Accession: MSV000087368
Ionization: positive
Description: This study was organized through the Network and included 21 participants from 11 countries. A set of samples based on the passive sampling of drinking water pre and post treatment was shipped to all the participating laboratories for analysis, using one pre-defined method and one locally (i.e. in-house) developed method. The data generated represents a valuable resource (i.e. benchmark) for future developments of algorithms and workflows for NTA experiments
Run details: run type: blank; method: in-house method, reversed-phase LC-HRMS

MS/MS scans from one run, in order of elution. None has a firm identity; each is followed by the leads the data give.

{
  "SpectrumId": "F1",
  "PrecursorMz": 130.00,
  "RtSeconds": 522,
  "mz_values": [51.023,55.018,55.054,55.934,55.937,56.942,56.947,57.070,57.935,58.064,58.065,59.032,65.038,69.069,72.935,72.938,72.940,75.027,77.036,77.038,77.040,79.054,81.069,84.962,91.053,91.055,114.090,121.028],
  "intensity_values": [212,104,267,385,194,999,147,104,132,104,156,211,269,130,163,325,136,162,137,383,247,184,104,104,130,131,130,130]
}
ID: No formula scored well. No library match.

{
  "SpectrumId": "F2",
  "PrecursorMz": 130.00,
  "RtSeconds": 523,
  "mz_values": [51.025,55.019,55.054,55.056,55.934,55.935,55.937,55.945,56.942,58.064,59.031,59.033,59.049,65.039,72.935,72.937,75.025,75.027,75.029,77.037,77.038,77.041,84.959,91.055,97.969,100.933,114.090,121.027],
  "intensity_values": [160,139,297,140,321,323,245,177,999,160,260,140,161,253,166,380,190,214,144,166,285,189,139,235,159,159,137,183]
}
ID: No formula scored well. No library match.

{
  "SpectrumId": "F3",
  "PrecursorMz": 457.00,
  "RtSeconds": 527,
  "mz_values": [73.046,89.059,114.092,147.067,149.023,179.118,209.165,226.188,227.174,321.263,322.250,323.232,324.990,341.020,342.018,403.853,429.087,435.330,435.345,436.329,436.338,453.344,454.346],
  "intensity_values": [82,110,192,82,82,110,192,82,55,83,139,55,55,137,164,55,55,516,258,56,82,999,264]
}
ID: Low-mass fragments fit 147.067 C7H7N4+, 114.092 C6H12NO+. No formula scored well. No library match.

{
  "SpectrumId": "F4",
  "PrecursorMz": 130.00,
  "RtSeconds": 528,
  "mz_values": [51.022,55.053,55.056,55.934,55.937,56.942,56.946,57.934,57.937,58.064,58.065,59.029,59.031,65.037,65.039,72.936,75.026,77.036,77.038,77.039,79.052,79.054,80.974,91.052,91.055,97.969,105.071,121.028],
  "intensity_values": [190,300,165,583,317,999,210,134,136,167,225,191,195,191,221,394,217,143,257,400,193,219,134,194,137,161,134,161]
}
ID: No formula scored well. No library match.

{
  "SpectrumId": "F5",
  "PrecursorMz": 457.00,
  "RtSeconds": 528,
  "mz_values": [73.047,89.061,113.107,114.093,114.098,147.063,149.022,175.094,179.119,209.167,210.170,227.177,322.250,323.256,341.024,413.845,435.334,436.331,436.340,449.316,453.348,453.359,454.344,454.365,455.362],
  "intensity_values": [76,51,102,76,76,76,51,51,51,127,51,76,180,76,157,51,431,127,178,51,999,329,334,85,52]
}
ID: Low-mass fragments fit 113.107 C6H13N2+. No formula scored well. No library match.

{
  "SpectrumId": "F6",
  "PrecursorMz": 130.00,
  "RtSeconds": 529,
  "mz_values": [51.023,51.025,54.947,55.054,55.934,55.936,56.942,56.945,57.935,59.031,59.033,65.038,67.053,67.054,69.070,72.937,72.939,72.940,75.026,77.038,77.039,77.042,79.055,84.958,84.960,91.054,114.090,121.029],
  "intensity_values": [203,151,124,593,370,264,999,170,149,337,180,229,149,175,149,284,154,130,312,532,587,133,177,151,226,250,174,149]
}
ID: No formula scored well. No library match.

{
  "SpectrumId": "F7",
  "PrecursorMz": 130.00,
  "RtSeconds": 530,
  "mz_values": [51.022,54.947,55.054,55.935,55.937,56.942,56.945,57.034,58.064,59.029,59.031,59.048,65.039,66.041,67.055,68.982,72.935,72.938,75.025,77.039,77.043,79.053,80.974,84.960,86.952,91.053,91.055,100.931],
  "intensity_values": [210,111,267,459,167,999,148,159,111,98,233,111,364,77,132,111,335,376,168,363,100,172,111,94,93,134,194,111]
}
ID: No formula scored well. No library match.

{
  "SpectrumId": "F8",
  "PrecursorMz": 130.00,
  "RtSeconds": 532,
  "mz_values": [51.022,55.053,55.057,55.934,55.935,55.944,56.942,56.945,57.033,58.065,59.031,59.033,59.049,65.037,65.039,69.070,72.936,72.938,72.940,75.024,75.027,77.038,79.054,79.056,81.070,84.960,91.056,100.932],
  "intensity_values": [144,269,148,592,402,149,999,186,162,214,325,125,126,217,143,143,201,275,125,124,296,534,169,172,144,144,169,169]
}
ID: No formula scored well. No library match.

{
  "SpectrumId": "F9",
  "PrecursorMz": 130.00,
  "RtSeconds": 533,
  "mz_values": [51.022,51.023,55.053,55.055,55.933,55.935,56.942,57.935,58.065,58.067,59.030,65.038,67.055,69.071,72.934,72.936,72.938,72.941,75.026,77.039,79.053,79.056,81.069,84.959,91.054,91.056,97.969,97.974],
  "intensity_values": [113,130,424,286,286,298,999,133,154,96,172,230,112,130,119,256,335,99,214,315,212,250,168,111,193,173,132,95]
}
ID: No formula scored well. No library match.

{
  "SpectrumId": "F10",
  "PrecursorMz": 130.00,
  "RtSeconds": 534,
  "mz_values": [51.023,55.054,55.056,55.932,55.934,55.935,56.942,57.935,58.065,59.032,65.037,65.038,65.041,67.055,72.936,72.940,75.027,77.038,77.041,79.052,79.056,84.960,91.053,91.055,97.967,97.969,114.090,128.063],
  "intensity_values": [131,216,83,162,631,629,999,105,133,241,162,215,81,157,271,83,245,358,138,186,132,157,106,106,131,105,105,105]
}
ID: No formula scored well. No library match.

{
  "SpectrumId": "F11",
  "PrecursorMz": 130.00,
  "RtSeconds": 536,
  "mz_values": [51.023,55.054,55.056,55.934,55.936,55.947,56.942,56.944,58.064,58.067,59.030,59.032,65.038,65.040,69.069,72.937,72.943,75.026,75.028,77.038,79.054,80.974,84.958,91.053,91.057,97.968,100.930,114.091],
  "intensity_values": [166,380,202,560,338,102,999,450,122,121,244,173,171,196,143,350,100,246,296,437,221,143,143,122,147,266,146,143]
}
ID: No formula scored well. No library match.

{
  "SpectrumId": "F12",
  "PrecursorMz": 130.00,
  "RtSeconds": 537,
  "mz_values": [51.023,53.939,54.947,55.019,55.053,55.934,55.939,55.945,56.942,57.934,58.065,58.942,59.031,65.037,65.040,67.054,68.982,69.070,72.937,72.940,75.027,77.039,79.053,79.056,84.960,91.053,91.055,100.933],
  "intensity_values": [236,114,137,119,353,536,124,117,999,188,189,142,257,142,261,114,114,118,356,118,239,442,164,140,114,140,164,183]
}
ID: No formula scored well. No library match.

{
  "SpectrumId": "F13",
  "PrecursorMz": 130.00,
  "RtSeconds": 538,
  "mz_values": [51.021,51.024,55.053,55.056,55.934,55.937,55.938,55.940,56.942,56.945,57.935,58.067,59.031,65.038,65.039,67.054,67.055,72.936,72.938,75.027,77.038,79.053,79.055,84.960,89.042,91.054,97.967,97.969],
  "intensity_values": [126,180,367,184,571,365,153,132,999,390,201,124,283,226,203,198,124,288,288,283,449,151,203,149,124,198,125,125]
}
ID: No formula scored well. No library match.

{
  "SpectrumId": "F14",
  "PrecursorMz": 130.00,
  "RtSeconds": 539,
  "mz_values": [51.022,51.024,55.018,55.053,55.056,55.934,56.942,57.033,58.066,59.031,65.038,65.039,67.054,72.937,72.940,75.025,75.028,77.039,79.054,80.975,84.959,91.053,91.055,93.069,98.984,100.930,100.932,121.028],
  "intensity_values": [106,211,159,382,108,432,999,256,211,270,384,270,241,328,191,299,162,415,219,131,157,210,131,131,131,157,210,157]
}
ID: No formula scored well. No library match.

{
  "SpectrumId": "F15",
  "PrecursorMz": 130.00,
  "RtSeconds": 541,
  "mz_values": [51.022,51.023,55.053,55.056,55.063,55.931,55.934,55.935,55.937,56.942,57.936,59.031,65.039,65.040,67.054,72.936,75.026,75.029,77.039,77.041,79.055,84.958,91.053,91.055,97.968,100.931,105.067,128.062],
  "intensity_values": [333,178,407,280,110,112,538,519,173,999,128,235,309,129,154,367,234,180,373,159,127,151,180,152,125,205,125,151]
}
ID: No formula scored well. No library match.

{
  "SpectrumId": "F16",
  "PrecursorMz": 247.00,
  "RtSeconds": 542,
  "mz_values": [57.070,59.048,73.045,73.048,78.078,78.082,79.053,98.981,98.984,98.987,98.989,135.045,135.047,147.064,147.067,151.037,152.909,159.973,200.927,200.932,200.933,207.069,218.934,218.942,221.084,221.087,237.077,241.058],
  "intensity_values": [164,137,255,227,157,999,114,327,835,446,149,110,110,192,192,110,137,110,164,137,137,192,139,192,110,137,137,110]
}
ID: No formula scored well. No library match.

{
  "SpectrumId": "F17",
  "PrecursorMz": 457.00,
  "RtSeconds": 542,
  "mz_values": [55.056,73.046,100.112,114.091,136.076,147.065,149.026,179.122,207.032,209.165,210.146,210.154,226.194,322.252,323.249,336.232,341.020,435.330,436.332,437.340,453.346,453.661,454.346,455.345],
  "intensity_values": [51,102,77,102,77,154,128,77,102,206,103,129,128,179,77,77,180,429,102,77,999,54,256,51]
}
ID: Low-mass fragments fit 147.065 C6H11O4+, 136.076 C8H10NO+, 100.112 C6H14N+. No formula scored well. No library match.

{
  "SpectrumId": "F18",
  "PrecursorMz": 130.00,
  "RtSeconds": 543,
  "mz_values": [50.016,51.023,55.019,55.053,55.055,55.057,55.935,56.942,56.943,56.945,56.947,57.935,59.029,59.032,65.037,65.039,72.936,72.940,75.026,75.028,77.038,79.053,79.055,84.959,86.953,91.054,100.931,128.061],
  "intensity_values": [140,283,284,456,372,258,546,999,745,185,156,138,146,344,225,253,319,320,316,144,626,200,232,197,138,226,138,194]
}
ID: No formula scored well. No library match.

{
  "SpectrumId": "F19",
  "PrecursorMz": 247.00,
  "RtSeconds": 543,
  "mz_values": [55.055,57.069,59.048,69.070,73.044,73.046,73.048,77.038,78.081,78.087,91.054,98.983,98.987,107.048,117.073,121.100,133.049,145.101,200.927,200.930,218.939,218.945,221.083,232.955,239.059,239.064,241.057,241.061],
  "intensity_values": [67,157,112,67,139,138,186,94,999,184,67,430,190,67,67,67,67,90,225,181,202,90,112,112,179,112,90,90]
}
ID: Low-mass fragments fit 91.054 C7H7+. No formula scored well. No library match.
